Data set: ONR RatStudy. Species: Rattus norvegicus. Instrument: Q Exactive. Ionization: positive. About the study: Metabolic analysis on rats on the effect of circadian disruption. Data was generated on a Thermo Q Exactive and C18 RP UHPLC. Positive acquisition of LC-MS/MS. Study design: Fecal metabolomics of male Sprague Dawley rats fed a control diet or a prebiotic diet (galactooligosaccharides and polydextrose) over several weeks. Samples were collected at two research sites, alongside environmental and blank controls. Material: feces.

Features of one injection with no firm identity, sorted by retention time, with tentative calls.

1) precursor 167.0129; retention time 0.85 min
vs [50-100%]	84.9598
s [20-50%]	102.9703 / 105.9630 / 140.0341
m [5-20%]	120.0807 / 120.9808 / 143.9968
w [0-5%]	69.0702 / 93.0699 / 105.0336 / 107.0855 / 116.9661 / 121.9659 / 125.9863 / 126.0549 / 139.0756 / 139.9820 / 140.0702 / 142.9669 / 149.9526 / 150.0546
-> Probably not a sample metabolite as such: calcium adduct ion, CaC5H7N2O2+. Confidence 0.86.

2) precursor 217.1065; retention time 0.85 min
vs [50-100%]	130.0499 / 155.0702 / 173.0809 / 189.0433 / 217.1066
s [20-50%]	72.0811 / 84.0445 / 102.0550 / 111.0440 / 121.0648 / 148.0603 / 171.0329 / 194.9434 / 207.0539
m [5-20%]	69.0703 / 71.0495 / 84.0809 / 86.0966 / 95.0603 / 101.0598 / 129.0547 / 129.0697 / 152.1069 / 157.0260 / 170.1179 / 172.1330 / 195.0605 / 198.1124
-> Ion formula probably C9H14N4NaO+. This scan alone may not settle the call.

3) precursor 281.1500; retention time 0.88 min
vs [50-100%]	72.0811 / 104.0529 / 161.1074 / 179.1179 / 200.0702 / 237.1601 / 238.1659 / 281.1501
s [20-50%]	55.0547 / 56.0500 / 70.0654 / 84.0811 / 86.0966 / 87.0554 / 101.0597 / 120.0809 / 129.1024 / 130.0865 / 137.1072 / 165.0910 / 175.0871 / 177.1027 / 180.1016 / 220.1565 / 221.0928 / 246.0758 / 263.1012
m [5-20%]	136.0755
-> Ion formula probably C14H21N2O4+. This scan alone may not settle the call. Confidence 0.68.
Assigned peaks: 281.1501 = C14H21N2O4+ (precursor); 237.1601 = C13H21N2O2+ (loss of CO2); 221.0928 = C11H13N2O3+ (loss of C3H8O); 220.1565 = C13H20N2O+•; 200.0702 = C12H10NO2+ (loss of C2H11NO2); 180.1016 = C10H14NO2+; 179.1179 = C10H15N2O+; 177.1027 = C10H13N2O+; 175.0871 = C10H11N2O+; 165.0910 = C10H13O2+; 161.1074 = C10H13N2+; 137.1072 = C8H13N2+; 136.0755 = C8H10NO+; 130.0865 = C6H12NO2+; 129.1024 = C6H13N2O+; 120.0809 = C8H10N+; 101.0597 = C5H9O2+; 87.0554 = C3H7N2O+; 86.0966 = C5H12N+; 84.0811 = C5H10N+; 72.0811 = C4H10N+; 70.0654 = C4H8N+; 56.0500 = C3H6N+; 55.0547 = C4H7+

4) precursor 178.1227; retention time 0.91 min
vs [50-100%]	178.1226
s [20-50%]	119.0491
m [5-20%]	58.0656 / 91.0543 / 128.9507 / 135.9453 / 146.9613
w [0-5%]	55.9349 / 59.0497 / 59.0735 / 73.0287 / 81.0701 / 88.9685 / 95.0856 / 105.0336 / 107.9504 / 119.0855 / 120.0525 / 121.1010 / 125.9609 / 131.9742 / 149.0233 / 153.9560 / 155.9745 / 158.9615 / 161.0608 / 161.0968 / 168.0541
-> Tentatively trimethyl(phenacyl)azanium, C[N+](C)(C)CC(=O)c1ccccc1 (C11H16NO, [M]+). Confidence 0.61.
Chance of each structure for C11H16NO [M]+: trimethyl(phenacyl)azanium, C[N+](C)(C)CC(=O)c1ccccc1 (0.61); other (0.39)
Assigned peaks: 178.1226 = C11H16NO+ (precursor); 161.0968 = C11H13O+ (loss of NH3); 119.0491 = C8H7O+ (loss of C3H9N); 91.0543 = C7H7+ (loss of C4H9NO); 81.0701 = C6H9+ (loss of C5H7NO); 59.0497 = C3H7O+; 58.0656 = C3H8N+

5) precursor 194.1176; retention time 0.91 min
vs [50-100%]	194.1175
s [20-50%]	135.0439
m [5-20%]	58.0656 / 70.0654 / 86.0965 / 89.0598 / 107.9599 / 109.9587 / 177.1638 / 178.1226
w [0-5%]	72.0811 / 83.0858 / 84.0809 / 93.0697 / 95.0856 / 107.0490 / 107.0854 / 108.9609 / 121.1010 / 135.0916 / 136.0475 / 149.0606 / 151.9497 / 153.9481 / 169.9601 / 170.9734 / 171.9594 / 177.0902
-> C11H16NO2+; most likely C11H15NO2 as [M+H]+. No structure assigned. Confidence 0.86.
Assigned peaks: 194.1175 = C11H16NO2+ (precursor); 177.0902 = C11H13O2+ (loss of NH3); 149.0606 = C9H9O2+ (loss of C2H7N); 135.0439 = C8H7O2+ (loss of C3H9N); 107.0854 = C8H11+ (loss of C3H5NO2); 107.0490 = C7H7O+ (loss of C4H9NO); 95.0856 = C7H11+ (loss of C4H5NO2); 93.0697 = C7H9+; 86.0965 = C5H12N+; 84.0809 = C5H10N+; 83.0858 = C6H11+; 72.0811 = C4H10N+; 70.0654 = C4H8N+; 58.0656 = C3H8N+

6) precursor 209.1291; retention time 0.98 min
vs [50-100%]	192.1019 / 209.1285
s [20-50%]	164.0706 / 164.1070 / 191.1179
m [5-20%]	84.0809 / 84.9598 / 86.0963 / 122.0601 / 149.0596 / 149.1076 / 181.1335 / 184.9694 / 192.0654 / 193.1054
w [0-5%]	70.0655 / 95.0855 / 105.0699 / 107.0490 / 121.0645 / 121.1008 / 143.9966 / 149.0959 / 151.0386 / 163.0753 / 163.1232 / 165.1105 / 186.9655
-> Ion formula probably C11H17N2O2+. This scan alone may not settle the call. Confidence 0.88.
Assigned peaks: 209.1285 = C11H17N2O2+ (precursor); 192.1019 = C11H14NO2+ (loss of NH3); 191.1179 = C11H15N2O+ (loss of H2O); 181.1335 = C10H17N2O+ (loss of CO); 164.1070 = C10H14NO+ (loss of CH3NO); 164.0706 = C9H10NO2+ (loss of C2H7N); 163.1232 = C10H15N2+ (loss of CH2O2); 163.0753 = C10H11O2+ (loss of CH6N2); 149.1076 = C9H13N2+ (loss of C2H4O2); 149.0959 = C10H13O+ (loss of CH4N2O); 149.0596 = C9H9O2+ (loss of C2H8N2); 122.0601 = C7H8NO+ (loss of C4H9NO); 121.0645 = C8H9O+ (loss of C3H8N2O); 107.0490 = C7H7O+; 105.0699 = C8H9+; 95.0855 = C7H11+; 86.0963 = C5H12N+; 84.0809 = C5H10N+; 70.0655 = C4H8N+

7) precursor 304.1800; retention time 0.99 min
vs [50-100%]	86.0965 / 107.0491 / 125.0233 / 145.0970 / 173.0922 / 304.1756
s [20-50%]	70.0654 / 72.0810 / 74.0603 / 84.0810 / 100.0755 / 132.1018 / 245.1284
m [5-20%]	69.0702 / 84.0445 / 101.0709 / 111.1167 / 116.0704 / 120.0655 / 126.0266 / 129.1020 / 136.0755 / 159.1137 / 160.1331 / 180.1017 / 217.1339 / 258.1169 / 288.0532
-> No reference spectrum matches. No formula scored well. Small ions: 145.0970 C6H13N2O2+, 116.0704 C5H10NO2+, 111.1167 C8H15+, 101.0709 C4H9N2O+, 86.0965 C5H12N+, 84.0810 C5H10N+, 84.0445 C4H6NO+, 74.0603 C3H8NO+, 72.0810 C4H10N+, 70.0654 C4H8N+, 69.0702 C5H9+. Commonly read as 86.0965 (leucine or isoleucine immonium), 84.0810 (lysine or pipecolate immonium), 70.0654 (proline immonium), though other structures fit.

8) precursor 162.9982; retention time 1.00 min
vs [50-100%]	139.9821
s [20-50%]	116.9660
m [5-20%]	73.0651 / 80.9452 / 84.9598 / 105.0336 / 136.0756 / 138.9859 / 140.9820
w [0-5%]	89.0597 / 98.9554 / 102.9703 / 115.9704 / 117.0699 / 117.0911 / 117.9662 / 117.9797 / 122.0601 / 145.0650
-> Reads as inorganic or metal-containing ion. Confidence 0.80.

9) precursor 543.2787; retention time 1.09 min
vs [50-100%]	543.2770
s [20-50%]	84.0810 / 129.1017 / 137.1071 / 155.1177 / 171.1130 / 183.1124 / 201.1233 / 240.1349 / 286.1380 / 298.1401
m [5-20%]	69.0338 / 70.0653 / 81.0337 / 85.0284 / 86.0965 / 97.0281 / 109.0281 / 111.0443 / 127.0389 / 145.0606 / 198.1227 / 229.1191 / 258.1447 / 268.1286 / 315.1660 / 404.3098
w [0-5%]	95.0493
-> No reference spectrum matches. No formula scored well. Small ions: 145.0606 C5H9N2O3+, 137.1071 C8H13N2+, 111.0443 C6H7O2+, 86.0965 C5H12N+, 85.0284 C4H5O2+, 84.0810 C5H10N+, 81.0337 C5H5O+, 70.0653 C4H8N+, 69.0338 C4H5O+. Commonly read as 86.0965 (leucine or isoleucine immonium), 84.0810 (lysine or pipecolate immonium), 70.0653 (proline immonium), though other structures fit.

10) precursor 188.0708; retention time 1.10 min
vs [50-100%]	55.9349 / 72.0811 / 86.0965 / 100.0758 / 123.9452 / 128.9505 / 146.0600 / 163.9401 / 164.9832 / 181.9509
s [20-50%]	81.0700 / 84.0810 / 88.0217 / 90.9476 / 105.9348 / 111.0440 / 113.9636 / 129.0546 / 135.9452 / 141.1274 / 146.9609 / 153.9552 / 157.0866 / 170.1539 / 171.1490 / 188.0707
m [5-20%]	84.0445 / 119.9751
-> Ion formula probably C11H10NO2+. Much of the strong signal is not assigned to this ion.

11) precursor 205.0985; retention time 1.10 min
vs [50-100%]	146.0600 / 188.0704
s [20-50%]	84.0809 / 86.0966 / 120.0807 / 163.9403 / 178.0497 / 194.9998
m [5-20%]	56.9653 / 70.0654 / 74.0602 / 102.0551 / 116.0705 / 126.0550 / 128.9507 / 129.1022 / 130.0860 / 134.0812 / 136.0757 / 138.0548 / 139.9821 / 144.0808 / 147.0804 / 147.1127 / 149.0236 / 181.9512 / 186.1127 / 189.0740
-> C11H13N2O2+; most likely C11H12N2O2 as [M+H]+. No structure assigned. This scan alone may not settle the call. Confidence 0.86.
Chance of each structure for C11H12N2O2 [M+H]+: Tryptophan, NC(Cc1c[nH]c2ccccc12)C(=O)O (0.21); 2-(1H-indol-3-ylmethylamino)acetic acid, O=C(O)CNCc1c[nH]c2ccccc12 (0.12); other (0.67)
Assigned peaks: 188.0704 = C11H10NO2+ (loss of NH3); 147.0804 = C10H11O+ (loss of CH2N2O); 146.0600 = C9H8NO+ (loss of C2H5NO); 144.0808 = C10H10N+ (loss of CH3NO2); 138.0548 = C7H8NO2+ (loss of C4H5N); 136.0757 = C8H10NO+ (loss of C3H3NO); 126.0550 = C6H8NO2+ (loss of C5H5N); 120.0807 = C8H10N+ (loss of C3H3NO2); 116.0705 = C5H10NO2+ (loss of C6H3N); 102.0551 = C4H8NO2+; 84.0809 = C5H10N+; 74.0602 = C3H8NO+; 70.0654 = C4H8N+

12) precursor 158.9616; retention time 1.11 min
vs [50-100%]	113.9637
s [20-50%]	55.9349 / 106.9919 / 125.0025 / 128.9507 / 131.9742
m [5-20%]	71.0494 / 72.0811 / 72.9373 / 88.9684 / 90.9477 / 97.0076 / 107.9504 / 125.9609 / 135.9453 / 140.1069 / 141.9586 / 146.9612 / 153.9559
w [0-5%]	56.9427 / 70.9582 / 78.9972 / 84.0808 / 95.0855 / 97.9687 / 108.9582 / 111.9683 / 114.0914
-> Reads as inorganic or metal-containing ion. Confidence 0.80.

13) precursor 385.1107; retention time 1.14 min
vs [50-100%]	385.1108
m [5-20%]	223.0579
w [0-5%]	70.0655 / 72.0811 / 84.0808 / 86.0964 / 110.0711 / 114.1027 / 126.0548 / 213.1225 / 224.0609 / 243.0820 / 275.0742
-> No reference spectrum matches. No formula scored well. Mass differences fit C6H10O5 to 223.0579. Small ions: 86.0964 C5H12N+, 84.0808 C5H10N+, 72.0811 C4H10N+, 70.0655 C4H8N+.

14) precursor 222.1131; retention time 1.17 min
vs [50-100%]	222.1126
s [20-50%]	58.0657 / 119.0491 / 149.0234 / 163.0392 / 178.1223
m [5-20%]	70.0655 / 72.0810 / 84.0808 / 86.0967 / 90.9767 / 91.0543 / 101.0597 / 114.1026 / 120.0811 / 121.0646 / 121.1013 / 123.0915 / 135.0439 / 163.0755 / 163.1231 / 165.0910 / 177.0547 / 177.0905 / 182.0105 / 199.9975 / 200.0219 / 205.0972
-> Ion formula probably C12H16NO3+. Confidence 0.83.
Assigned peaks: 222.1126 = C12H16NO3+ (precursor); 178.1223 = C11H16NO+ (loss of CO2); 177.0905 = C11H13O2+ (loss of CH3NO); 177.0547 = C10H9O3+ (loss of C2H7N); 165.0910 = C10H13O2+ (loss of C2H3NO); 163.0755 = C10H11O2+ (loss of C2H5NO); 163.0392 = C9H7O3+ (loss of C3H9N); 149.0234 = C8H5O3+ (loss of C4H11N); 135.0439 = C8H7O2+ (loss of C4H9NO); 121.0646 = C8H9O+; 120.0811 = C8H10N+; 119.0491 = C8H7O+; 101.0597 = C5H9O2+; 91.0543 = C7H7+; 86.0967 = C5H12N+; 84.0808 = C5H10N+; 72.0810 = C4H10N+; 70.0655 = C4H8N+; 58.0657 = C3H8N+

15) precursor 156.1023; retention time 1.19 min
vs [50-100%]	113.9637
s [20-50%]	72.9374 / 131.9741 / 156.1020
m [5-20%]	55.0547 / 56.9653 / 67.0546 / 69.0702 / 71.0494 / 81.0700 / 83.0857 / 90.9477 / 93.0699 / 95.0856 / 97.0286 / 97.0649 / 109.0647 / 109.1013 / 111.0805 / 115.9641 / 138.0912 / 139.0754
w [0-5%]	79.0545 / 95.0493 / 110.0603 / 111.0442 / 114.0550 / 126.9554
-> Composition C8H14NO2+; not identified further. Much of the strong signal is not assigned to this ion.
